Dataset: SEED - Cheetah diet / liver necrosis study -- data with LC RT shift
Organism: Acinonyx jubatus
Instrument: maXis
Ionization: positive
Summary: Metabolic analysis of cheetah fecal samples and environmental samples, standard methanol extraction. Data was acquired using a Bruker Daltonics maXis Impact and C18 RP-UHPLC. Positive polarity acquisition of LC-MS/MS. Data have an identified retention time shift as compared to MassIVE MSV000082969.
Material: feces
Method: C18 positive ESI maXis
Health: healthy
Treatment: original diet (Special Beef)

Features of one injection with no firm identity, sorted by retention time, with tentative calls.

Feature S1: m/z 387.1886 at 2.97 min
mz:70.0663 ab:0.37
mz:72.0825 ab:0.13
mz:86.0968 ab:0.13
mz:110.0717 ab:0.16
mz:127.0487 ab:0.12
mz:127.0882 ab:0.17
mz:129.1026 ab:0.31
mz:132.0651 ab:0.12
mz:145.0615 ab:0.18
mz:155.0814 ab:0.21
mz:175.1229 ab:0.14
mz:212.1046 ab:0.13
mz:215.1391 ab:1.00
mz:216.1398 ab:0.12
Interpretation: Fragments with one fitting formula: 155.0814 C7H11N2O2+, 145.0615 C5H9N2O3+, 129.1026 C6H13N2O+, 110.0717 C5H8N3+, 86.0968 C5H12N+. Often a marker: 110.0717 (histidine immonium); isomers are possible.

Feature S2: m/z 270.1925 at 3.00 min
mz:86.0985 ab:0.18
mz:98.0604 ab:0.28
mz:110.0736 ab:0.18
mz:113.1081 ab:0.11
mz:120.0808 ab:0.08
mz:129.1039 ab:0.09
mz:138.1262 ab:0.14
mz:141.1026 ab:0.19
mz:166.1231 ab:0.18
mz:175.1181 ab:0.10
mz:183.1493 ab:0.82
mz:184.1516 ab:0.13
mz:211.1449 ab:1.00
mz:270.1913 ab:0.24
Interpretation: [M+H]+ of C12H23N5O2; a weak lead is cyclo(L-Leu-Arg), CC(C)CC1NC(=O)C(CCCNC(=N)N)NC1=O or something close to it. Class: Carboxylic acids and derivatives. Estimated probability 0.59.
Ranked candidates for C12H23N5O2 [M+H]+: cyclo(L-Leu-Arg), CC(C)CC1NC(=O)C(CCCNC(=N)N)NC1=O, p=0.59; CCC(C)C1NC(=O)C(CCCNC(=N)N)NC1=O (in silico), p=0.05; not listed, p=0.36
Peak formulas, by exact mass: 98.0604 = C5H8NO+ loss of C7H16N4O; 113.1081 = C6H13N2+ loss of C6H11N3O2; 120.0808 = C8H10N+ loss of C4H14N4O2; 141.1026 = C7H13N2O+ loss of C5H11N3O; 166.1231 = C10H16NO+ loss of C2H8N4O; 183.1493 = C10H19N2O+ loss of C2H5N3O; 211.1449 = C11H19N2O2+ loss of CH5N3; 270.1913 = C12H24N5O2+ (precursor)

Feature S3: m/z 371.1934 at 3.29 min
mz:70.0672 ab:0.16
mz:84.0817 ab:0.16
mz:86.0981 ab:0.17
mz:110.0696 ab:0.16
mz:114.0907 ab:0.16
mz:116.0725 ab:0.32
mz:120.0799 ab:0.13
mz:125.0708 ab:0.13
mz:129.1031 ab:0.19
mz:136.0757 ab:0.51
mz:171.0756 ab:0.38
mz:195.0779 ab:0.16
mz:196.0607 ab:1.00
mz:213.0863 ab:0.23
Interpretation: Fragments with one fitting formula: 136.0757 C8H10NO+, 125.0708 C6H9N2O+. Often a marker: 136.0757 (tyrosine immonium); isomers are possible.

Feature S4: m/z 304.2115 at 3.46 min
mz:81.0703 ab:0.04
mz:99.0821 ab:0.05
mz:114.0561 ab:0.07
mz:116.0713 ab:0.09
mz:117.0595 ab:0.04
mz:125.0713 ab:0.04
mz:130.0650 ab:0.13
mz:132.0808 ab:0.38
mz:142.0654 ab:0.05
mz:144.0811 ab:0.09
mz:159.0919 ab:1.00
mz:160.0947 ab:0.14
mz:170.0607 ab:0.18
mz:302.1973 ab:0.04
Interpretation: The ion is C15H30NO5+. This scan alone may not settle the call. Some main peaks are unassigned, so the spectrum may be mixed.

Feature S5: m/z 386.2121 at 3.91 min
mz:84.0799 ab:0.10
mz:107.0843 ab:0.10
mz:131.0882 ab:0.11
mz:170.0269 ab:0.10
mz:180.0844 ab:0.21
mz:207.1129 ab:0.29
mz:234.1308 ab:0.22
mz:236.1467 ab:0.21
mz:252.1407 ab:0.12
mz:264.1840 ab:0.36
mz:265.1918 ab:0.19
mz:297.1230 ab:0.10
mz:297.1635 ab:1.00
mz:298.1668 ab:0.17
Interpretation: Unassigned.

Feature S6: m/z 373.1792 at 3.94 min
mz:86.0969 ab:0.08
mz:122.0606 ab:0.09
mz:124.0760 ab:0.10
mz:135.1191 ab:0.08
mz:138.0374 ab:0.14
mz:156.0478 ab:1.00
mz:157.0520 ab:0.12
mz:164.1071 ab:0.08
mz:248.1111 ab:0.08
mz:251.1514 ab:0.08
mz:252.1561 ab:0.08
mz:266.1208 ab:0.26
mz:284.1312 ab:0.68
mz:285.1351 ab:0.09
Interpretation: Fragments with one fitting formula: 164.1071 C10H14NO+, 124.0760 C7H10NO+, 122.0606 C7H8NO+, 86.0969 C5H12N+. Ranked ion formulas (unconfirmed): C17H29N2O5S+ 0.26.

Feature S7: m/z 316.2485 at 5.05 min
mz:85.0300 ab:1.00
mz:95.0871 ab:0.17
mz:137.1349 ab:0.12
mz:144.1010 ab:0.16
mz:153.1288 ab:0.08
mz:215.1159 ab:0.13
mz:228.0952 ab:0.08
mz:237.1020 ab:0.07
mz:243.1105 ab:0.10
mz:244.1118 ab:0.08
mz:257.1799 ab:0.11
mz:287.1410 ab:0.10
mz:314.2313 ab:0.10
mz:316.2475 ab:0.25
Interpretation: The ion is C17H34NO4+. Some main peaks are unassigned, so the spectrum may be mixed.

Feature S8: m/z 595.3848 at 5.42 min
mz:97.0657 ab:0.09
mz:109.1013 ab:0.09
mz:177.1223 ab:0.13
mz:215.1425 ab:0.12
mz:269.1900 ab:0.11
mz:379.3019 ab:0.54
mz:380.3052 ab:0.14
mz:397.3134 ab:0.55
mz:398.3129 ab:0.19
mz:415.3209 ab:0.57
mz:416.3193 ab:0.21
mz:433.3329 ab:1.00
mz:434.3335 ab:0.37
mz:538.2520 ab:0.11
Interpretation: Ion C33H55O9+, likely [M+H]+ of C33H54O9; structure open.
